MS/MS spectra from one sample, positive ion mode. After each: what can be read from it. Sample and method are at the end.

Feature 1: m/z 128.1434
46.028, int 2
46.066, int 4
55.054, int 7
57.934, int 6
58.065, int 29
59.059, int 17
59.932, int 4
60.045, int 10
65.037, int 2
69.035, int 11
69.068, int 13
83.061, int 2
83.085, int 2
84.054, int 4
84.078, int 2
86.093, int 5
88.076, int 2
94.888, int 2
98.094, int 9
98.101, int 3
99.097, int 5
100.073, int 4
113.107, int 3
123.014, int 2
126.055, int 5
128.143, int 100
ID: The ion is C8H18N+. A better scan would help confirm this. It comes off at 888 s.

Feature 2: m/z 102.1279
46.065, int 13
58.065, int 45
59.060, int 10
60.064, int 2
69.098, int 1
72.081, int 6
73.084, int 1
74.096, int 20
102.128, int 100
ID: Likely Triethylamine, CCN(CC)CC (C6H15N, [M+H]+). Class: Organonitrogen compounds. It comes off at 888 s.
Peak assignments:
- 46.065 C2H8N+ (loss of C4H8)
- 58.065 C3H8N+ (loss of C3H8)
- 72.081 C4H10N+ (loss of C2H6)
- 74.096 C4H12N+ (loss of C2H4)
- 102.128 precursor
Possible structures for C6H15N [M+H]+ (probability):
- Triethylamine, CCN(CC)CC 0.82
- other 0.18

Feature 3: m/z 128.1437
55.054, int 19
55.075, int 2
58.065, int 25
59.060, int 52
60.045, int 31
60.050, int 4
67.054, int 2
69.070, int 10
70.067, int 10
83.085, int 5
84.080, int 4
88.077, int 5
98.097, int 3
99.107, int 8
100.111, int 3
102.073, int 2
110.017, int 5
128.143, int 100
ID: The ion is C8H18N+. A better scan would help confirm this. It comes off at 889 s.

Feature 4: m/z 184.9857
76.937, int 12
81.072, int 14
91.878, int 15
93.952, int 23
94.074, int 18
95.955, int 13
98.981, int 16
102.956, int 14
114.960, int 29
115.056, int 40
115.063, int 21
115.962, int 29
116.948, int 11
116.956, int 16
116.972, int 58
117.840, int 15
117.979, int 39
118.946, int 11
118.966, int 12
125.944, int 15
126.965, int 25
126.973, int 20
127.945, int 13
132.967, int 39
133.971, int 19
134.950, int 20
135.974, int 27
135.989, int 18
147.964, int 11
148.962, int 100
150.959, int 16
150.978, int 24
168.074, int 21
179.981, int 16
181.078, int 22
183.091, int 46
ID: Likely inorganic or metal-containing ion. It comes off at 890 s.

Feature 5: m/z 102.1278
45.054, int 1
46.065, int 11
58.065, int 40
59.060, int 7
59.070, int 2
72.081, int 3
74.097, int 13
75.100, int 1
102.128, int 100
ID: Likely Triethylamine, CCN(CC)CC (C6H15N, [M+H]+). Class: Organonitrogen compounds. It comes off at 890 s.
Peak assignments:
- 46.065 C2H8N+ (loss of C4H8)
- 58.065 C3H8N+ (loss of C3H8)
- 72.081 C4H10N+ (loss of C2H6)
- 74.097 C4H12N+ (loss of C2H4)
- 102.128 precursor
Possible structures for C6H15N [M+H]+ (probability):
- Triethylamine, CCN(CC)CC 0.82
- other 0.18

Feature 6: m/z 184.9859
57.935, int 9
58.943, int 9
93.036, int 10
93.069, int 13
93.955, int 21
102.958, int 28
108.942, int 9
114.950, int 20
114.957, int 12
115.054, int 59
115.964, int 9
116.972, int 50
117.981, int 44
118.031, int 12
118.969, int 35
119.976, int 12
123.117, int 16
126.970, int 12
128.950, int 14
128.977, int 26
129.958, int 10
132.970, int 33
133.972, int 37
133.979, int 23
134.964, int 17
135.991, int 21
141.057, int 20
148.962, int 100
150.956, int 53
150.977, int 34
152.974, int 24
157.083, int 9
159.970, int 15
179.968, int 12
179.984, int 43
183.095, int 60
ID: Likely inorganic or metal-containing ion. It comes off at 891 s.

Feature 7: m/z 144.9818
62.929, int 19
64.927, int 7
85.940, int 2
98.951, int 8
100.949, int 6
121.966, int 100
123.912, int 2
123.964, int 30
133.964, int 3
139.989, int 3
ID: Likely inorganic or metal-containing ion. It comes off at 892 s.

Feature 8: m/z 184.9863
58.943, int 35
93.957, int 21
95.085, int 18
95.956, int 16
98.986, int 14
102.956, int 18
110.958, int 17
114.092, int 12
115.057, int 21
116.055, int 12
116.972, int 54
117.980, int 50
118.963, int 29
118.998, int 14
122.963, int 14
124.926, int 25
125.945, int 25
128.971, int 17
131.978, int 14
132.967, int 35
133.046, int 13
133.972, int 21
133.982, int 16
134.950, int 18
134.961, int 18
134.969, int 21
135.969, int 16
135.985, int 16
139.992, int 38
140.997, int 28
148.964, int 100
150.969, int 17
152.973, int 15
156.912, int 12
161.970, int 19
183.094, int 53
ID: Likely inorganic or metal-containing ion. It comes off at 892 s.

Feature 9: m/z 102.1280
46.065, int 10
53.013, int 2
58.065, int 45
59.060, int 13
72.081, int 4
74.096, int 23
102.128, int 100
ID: Likely Triethylamine, CCN(CC)CC (C6H15N, [M+H]+). Class: Organonitrogen compounds. It comes off at 893 s.
Peak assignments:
- 46.065 C2H8N+ (loss of C4H8)
- 58.065 C3H8N+ (loss of C3H8)
- 72.081 C4H10N+ (loss of C2H6)
- 74.096 C4H12N+ (loss of C2H4)
- 102.128 precursor
Possible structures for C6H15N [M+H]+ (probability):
- Triethylamine, CCN(CC)CC 0.82
- other 0.18

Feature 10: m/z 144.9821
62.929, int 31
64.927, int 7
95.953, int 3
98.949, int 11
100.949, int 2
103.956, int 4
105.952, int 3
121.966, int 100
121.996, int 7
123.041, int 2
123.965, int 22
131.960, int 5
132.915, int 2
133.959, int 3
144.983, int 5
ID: Likely inorganic or metal-containing ion. It comes off at 893 s.

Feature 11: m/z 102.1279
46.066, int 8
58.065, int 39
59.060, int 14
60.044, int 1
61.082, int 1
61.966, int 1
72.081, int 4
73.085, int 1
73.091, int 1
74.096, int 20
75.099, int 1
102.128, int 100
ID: Likely Triethylamine, CCN(CC)CC (C6H15N, [M+H]+). Class: Organonitrogen compounds. It comes off at 894 s.
Peak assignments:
- 46.066 C2H8N+ (loss of C4H8)
- 58.065 C3H8N+ (loss of C3H8)
- 72.081 C4H10N+ (loss of C2H6)
- 74.096 C4H12N+ (loss of C2H4)
- 102.128 precursor
Possible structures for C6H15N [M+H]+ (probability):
- Triethylamine, CCN(CC)CC 0.82
- other 0.18

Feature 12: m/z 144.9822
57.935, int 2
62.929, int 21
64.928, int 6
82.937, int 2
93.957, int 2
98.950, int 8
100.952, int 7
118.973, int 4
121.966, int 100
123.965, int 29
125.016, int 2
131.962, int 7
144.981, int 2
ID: Likely inorganic or metal-containing ion. It comes off at 894 s.

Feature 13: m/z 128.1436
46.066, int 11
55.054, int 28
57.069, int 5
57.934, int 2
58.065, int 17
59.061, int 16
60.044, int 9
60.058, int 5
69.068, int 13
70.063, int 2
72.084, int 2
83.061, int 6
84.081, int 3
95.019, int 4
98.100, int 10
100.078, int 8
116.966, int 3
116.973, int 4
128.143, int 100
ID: The ion is C8H18N+. A better scan would help confirm this. It comes off at 894 s.

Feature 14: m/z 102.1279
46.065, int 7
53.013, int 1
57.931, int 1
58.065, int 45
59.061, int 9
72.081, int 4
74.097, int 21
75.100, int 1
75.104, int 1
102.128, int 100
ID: Likely Triethylamine, CCN(CC)CC (C6H15N, [M+H]+). Class: Organonitrogen compounds. It comes off at 895 s.
Peak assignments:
- 46.065 C2H8N+ (loss of C4H8)
- 58.065 C3H8N+ (loss of C3H8)
- 72.081 C4H10N+ (loss of C2H6)
- 74.097 C4H12N+ (loss of C2H4)
- 102.128 precursor
Possible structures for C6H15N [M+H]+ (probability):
- Triethylamine, CCN(CC)CC 0.82
- other 0.18

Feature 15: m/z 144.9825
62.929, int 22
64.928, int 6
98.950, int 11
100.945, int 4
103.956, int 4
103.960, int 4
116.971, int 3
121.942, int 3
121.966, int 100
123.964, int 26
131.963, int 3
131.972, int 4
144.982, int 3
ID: Likely inorganic or metal-containing ion. It comes off at 895 s.

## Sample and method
Species: Dictyotales
Acquired on: UHPLC-ESI-MS qTof
Preparation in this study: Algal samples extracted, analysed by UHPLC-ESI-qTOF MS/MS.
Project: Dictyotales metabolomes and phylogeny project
